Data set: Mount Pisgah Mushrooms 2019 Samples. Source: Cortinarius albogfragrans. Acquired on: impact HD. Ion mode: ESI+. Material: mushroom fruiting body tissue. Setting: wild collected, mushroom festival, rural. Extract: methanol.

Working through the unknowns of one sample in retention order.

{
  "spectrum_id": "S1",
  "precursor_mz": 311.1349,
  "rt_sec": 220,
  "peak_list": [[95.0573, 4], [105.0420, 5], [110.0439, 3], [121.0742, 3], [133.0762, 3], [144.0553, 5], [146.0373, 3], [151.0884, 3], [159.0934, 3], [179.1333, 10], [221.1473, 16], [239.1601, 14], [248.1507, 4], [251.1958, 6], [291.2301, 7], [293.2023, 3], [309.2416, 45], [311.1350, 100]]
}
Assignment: Low-mass fragments fit 144.0553 C8H6N3+, 133.0762 C8H9N2+.

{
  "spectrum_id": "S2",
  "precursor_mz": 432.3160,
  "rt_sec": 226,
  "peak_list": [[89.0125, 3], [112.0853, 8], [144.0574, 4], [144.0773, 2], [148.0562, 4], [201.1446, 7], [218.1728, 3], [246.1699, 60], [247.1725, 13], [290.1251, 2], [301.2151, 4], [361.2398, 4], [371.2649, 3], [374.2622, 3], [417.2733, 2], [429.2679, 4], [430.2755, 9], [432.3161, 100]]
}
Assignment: Formula candidates: C23H46NO4S+, score 0.11.

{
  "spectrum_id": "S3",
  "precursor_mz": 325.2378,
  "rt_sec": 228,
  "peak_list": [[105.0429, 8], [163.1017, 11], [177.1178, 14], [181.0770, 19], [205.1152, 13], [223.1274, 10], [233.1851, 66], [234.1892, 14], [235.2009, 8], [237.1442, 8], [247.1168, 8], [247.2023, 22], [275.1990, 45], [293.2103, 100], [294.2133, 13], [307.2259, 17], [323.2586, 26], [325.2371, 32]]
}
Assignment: Best ion formula, uncertain: C19H33O4+. Some main peaks are unassigned, so the spectrum may be mixed.

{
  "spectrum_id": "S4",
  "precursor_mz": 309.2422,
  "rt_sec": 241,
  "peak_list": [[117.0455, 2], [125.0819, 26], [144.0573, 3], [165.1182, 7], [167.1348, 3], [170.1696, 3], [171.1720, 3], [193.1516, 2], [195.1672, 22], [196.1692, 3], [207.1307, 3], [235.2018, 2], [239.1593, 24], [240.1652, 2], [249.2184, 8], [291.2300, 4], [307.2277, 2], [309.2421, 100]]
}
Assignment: Neutral losses: H2O to 291.2300.

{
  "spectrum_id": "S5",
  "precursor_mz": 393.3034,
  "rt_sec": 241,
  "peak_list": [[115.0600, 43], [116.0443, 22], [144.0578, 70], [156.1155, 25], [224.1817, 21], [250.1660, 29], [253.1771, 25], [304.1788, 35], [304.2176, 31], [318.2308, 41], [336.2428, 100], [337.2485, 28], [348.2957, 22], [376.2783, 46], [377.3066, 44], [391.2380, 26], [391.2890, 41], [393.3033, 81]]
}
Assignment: Unassigned.

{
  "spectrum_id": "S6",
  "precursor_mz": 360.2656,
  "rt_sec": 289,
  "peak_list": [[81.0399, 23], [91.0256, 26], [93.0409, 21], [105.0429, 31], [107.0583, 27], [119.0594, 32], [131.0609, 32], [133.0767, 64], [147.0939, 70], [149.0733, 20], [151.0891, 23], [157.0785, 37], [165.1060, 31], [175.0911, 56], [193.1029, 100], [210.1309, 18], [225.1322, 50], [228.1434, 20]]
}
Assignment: Not annotated.

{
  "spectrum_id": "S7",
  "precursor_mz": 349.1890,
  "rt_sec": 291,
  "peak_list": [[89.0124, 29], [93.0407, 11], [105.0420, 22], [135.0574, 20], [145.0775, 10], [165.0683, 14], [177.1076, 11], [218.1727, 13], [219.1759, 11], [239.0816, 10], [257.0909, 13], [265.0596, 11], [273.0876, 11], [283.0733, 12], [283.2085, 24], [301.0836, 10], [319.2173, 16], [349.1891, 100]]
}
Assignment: Unassigned.

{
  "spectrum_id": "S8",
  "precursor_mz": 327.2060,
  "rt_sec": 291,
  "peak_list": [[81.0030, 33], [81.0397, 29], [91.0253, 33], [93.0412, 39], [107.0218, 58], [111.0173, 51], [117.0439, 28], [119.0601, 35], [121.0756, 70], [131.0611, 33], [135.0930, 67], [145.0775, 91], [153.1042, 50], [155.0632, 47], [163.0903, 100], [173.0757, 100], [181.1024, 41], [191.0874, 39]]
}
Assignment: Low-mass fragments fit 121.0756 C7H9N2+, 119.0601 C7H7N2+, 117.0439 C7H5N2+.

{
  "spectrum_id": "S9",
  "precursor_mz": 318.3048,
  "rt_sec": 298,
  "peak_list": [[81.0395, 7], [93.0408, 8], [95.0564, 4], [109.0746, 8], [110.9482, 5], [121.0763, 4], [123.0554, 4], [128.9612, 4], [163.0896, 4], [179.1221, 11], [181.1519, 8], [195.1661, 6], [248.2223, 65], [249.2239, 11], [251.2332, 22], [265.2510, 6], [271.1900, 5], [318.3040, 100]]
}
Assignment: Not annotated.

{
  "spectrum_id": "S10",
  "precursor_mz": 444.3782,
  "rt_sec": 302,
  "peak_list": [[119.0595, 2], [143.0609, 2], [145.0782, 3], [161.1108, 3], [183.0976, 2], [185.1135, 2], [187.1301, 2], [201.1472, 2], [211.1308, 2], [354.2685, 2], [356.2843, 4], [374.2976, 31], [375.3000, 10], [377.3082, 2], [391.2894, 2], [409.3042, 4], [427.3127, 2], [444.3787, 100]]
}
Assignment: Low-mass fragments fit 143.0609 C9H7N2+, 119.0595 C7H7N2+.

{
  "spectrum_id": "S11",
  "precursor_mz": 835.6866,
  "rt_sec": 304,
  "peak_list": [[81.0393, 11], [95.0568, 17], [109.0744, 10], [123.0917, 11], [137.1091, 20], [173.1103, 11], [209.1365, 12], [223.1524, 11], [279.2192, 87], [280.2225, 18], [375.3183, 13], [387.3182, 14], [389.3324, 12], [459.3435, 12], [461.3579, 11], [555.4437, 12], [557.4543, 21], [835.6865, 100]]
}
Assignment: Low-mass fragments fit 123.0917 C7H11N2+.

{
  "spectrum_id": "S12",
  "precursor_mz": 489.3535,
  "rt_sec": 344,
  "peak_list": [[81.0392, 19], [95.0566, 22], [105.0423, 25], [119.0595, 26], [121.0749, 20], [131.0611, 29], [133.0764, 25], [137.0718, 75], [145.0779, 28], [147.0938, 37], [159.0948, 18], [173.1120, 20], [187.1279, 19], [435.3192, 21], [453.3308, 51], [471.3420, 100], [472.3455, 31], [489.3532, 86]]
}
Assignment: Neutral losses: H2O to 471.3420, 2 H2O to 453.3308, 3 H2O to 435.3192. Low-mass fragments fit 133.0764 C8H9N2+, 119.0595 C7H7N2+.

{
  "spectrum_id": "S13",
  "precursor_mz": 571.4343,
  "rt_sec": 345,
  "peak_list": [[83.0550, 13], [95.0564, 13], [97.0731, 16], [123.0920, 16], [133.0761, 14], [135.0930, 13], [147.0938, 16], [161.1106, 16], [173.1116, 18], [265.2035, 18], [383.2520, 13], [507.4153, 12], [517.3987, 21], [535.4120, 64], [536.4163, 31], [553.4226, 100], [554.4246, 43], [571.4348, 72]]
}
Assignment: Neutral losses: H2O to 553.4226, 2 H2O to 535.4120, CH2O2 + H2O to 507.4153. Low-mass fragments fit 133.0761 C8H9N2+, 123.0920 C7H11N2+.

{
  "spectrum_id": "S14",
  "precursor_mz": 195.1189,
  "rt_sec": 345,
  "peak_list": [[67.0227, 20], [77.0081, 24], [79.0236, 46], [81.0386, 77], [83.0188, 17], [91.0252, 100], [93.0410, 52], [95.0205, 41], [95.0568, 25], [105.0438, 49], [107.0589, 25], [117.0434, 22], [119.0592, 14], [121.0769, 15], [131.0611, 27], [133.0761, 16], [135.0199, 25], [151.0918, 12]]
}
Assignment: Unknown.

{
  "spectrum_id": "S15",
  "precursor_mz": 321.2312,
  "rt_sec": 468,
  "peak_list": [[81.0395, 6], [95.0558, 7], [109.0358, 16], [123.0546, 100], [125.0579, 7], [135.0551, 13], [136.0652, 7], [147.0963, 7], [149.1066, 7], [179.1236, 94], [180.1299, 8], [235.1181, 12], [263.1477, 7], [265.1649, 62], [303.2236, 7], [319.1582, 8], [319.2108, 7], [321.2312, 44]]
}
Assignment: Low-mass fragments fit 149.1066 C9H13N2+.
